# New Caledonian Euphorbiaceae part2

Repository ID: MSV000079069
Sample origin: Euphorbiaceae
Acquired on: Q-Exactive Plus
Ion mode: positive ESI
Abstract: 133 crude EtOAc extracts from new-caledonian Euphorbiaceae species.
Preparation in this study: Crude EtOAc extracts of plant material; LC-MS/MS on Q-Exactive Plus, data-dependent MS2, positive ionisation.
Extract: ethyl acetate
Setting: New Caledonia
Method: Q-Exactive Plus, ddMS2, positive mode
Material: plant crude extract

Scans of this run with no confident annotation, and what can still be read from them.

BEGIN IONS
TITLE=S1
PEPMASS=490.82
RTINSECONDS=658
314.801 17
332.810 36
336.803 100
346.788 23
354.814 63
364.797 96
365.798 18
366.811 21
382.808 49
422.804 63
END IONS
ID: Reads as inorganic or metal-containing ion.

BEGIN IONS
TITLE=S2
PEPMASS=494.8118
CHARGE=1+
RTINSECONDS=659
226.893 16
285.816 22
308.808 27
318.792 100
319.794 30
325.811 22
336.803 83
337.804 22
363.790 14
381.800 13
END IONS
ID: Reads as inorganic or metal-containing ion.

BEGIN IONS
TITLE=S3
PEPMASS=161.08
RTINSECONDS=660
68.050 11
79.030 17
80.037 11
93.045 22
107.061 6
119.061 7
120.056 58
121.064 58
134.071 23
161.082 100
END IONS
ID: Low-mass fragments fit 107.061 C6H7N2+, 93.045 C5H5N2+, 79.030 C4H3N2+, 68.050 C4H6N+.

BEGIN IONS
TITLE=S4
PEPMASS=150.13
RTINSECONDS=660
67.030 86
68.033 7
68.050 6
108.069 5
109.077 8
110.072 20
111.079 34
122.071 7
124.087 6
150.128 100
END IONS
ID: Low-mass fragments fit 68.050 C4H6N+.
